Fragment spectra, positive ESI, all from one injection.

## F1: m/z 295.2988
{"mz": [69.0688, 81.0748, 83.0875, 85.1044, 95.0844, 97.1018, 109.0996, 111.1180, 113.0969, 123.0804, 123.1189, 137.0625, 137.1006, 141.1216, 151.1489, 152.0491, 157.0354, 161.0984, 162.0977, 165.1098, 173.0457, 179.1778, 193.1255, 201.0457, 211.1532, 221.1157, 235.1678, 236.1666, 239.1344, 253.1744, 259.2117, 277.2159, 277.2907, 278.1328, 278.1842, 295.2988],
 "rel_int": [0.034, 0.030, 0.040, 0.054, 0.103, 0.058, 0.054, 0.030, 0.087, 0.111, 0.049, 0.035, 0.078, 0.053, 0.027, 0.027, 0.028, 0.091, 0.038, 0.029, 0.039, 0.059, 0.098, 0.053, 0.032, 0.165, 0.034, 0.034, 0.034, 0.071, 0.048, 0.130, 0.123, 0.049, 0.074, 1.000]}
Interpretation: Tentative composition C20H39O+. Observed at 2.6 min.

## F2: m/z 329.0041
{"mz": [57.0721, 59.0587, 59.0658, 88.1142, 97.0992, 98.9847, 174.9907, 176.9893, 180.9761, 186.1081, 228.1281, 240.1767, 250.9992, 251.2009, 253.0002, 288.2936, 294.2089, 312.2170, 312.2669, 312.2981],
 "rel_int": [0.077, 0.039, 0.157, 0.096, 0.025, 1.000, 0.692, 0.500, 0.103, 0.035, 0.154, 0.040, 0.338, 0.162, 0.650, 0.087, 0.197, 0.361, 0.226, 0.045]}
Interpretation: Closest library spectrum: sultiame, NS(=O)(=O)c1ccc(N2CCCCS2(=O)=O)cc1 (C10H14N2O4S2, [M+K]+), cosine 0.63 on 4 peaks; too weak to name it. Observed at 2.6 min.

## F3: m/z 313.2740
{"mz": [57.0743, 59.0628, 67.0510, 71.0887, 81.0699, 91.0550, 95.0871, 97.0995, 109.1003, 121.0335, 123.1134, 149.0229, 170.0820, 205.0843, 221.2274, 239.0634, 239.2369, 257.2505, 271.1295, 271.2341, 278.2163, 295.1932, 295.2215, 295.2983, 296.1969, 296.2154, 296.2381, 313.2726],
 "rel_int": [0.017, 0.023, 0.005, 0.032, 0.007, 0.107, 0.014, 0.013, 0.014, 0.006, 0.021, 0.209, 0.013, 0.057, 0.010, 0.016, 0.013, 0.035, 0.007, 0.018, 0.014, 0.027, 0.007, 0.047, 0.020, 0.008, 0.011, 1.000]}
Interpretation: Tentative composition C19H37O3+. This scan alone may not settle the call. Observed at 2.7 min.

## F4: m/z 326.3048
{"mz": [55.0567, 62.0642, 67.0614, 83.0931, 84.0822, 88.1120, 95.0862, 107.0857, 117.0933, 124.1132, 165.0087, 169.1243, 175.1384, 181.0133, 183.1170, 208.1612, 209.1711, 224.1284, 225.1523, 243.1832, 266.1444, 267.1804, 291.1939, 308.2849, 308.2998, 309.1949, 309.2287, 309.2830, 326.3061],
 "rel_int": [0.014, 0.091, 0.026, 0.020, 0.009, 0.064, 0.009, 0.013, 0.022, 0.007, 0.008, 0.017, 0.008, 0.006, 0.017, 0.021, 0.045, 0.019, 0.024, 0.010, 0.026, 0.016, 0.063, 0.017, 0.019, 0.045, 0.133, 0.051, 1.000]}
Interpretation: Ion formula C20H40NO2+; adduct and structure open. Observed at 2.5 min.

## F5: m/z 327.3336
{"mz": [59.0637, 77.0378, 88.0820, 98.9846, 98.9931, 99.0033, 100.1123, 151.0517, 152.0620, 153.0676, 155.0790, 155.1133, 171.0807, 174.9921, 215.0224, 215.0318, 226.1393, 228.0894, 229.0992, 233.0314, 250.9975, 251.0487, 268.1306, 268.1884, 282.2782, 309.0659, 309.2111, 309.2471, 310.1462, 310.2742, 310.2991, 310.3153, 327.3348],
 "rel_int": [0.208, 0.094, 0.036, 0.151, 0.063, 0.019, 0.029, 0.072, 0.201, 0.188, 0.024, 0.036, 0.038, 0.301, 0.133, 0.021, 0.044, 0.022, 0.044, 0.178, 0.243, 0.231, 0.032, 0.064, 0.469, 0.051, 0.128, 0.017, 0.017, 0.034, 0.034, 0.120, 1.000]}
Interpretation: Small ions: 100.1123 C6H14N+, 77.0378 C6H5+. Observed at 2.7 min.

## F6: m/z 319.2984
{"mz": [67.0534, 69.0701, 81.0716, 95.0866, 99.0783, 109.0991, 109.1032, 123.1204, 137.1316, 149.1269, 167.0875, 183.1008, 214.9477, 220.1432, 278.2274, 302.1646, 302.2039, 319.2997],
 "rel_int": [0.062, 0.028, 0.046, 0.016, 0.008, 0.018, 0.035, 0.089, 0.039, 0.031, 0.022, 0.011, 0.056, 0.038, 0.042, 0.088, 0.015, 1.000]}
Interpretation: Ion formula C22H39O+; adduct and structure open. May be an in-source fragment. Observed at 2.6 min.

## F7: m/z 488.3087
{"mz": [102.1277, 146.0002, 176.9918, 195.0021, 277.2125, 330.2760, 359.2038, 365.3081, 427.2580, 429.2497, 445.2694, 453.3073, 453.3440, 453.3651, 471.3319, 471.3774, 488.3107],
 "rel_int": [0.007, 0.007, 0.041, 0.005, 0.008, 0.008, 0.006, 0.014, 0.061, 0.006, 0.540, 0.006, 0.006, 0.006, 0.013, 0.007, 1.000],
 "ann": ["", "", "C3H7NaO5P+", "", "", "", "", "", "C21H41NaO5P+ loss of C2H7NO", "", "C21H43NaO6P+ loss of C2H5N", "", "", "", "", "", "C23H48NNaO6P+ (precursor)"]}
Interpretation: Probably LPE O-18:1, C23H48NO6P, as [M+Na]+. Confidence 0.71. Observed at 2.8 min.

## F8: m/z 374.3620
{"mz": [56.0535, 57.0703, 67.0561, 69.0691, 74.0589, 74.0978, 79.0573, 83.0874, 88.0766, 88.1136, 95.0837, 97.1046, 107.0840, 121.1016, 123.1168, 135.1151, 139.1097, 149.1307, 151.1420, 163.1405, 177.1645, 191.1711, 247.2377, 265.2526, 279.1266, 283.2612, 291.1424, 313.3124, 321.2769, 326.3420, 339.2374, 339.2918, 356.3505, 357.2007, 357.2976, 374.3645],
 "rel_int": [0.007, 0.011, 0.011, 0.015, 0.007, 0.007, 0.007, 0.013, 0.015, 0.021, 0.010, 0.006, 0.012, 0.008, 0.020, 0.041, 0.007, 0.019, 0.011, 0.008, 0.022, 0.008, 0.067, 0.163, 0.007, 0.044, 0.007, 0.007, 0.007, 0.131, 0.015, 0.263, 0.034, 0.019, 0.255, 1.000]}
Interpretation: Tentative composition C22H48NO3+. Observed at 2.7 min.

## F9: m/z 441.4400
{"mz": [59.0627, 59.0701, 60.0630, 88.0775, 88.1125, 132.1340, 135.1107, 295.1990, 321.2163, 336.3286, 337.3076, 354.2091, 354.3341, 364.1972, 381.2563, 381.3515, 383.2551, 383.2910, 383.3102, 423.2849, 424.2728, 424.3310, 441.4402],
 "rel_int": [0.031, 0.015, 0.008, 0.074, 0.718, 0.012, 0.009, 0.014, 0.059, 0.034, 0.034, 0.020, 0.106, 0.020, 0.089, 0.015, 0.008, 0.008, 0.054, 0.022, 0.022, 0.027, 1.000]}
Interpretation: Small ions: 88.1125 C5H14N+. Candidate ion formulas, none certain: C27H57N2O2+ (score 0.10, explains 28%). Observed at 2.7 min.

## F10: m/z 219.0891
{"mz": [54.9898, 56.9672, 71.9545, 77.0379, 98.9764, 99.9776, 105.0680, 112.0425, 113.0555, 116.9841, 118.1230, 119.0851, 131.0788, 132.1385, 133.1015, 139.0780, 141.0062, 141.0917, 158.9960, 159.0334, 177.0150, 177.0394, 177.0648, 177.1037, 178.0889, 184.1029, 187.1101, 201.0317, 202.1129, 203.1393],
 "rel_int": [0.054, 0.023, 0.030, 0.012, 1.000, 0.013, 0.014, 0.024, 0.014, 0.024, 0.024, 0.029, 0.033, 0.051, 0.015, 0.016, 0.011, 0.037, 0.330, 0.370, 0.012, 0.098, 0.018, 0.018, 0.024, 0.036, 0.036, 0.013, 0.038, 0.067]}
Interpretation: Reads as metal adduct ion. Confidence 0.71. Observed at 2.5 min.

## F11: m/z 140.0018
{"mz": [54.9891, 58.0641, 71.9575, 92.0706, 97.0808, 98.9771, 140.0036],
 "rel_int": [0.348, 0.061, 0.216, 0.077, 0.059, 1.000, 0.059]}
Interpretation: Reads as inorganic or metal-containing ion. Confidence 0.80. Observed at 2.9 min.

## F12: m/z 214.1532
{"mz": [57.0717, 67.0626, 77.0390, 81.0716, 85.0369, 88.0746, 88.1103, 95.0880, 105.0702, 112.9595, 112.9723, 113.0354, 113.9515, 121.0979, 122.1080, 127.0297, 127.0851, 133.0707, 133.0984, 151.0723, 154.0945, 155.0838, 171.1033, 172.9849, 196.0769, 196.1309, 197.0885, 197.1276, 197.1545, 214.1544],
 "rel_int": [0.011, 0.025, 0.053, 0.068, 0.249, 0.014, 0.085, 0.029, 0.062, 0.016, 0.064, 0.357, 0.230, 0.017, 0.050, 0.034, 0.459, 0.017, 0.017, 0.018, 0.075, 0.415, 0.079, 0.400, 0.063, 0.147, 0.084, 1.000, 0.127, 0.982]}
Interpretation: Tentative composition C10H20N3O2+. Observed at 2.5 min.

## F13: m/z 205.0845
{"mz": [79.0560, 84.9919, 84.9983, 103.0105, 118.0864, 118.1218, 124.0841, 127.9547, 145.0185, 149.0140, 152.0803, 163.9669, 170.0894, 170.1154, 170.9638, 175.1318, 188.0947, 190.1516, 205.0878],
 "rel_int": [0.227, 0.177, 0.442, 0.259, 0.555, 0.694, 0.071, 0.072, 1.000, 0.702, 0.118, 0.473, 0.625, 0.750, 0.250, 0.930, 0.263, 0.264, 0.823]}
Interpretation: Not annotated. Observed at 2.8 min.

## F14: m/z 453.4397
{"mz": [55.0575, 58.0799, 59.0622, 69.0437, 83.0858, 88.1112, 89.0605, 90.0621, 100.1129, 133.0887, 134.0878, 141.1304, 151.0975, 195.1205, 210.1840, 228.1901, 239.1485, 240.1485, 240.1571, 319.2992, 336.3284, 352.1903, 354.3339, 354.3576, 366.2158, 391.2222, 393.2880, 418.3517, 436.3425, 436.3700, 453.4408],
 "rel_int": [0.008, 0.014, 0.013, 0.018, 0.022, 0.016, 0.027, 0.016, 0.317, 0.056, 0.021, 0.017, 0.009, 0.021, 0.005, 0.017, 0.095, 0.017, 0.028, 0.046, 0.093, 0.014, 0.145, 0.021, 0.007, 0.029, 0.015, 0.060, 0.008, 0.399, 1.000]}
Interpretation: Small ions: 100.1129 C6H14N+, 89.0605 C4H9O2+, 83.0858 C6H11+. Observed at 2.6 min.

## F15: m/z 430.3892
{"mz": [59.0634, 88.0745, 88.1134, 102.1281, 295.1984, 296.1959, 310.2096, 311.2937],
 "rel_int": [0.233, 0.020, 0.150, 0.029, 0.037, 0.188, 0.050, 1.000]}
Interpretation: Candidate ion formulas, none certain: C25H52NO4+ (score 0.37, explains 43%). Observed at 2.5 min.

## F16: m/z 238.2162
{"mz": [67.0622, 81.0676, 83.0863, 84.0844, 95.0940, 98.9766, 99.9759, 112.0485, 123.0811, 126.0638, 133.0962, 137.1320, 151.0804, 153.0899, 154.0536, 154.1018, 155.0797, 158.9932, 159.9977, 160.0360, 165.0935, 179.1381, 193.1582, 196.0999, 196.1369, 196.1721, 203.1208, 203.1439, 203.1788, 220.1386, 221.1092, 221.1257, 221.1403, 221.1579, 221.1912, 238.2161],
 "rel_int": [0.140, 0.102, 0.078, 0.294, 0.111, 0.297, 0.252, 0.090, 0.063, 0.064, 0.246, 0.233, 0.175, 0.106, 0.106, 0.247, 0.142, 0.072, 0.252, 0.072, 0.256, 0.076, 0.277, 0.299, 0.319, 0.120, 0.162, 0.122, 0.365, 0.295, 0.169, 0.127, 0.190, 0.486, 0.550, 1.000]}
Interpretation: Tentative composition C15H28NO+. Observed at 2.6 min.

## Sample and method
Species: Homo sapiens
Material: cultured cells
Genotype: ACADM knockdown (shACADM6)
Strain: GSC 8-11
Title: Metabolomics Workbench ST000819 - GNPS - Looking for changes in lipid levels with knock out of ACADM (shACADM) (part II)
